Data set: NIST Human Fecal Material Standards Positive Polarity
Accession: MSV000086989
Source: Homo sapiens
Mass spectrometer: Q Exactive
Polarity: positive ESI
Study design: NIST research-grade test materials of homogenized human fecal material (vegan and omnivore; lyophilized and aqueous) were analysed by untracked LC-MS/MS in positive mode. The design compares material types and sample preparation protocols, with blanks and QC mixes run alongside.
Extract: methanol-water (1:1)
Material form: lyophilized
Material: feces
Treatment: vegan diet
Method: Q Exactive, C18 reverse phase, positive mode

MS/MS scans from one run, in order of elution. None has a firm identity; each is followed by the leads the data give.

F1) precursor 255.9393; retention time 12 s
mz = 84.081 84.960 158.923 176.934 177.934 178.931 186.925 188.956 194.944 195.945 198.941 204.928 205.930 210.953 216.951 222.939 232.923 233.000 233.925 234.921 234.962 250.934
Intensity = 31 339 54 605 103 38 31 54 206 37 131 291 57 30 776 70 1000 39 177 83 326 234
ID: Reads as inorganic or metal-containing ion.

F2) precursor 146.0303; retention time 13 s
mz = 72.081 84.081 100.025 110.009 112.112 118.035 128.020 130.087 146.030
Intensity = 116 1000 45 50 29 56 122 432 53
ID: Reads as magnesium adduct ion (MgC3H8NO4+).

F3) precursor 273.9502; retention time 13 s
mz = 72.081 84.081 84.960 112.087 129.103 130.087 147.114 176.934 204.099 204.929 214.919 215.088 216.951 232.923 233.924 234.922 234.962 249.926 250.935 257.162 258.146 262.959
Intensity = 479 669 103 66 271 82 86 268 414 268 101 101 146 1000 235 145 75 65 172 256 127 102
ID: Reads as inorganic or metal-containing ion. This scan alone may not settle the call.

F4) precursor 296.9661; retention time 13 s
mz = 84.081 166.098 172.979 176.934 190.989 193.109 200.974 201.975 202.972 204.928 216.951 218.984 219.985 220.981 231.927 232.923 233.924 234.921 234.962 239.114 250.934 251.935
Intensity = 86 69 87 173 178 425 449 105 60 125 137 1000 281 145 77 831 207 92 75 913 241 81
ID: Reads as inorganic or metal-containing ion.

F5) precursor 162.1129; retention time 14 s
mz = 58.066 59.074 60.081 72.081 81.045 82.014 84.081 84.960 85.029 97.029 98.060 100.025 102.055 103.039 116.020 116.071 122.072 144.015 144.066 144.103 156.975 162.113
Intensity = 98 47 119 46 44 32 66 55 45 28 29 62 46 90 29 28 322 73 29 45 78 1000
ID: Composition C7H16NO3+; not identified further.

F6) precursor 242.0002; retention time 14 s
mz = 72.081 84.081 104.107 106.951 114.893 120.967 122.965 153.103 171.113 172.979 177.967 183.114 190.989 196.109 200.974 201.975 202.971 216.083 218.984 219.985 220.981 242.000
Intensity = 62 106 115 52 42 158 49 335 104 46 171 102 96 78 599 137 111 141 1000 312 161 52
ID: Reads as inorganic or metal-containing ion.

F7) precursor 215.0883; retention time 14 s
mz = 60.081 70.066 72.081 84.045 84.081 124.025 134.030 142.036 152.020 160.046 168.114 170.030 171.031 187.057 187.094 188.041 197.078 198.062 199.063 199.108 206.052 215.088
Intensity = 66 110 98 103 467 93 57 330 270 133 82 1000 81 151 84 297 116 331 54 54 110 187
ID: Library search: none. No confident formula. Losses from the precursor: NH3 to 198.062, H2O to 197.078, C2H4 to 187.057, C2H7N to 170.030.

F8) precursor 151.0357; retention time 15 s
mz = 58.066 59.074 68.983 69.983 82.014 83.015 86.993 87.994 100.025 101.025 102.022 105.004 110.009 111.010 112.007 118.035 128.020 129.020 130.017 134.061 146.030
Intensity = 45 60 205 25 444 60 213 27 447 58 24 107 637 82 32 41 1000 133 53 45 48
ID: Reads as magnesium adduct ion (MgC5H7N2O2+).
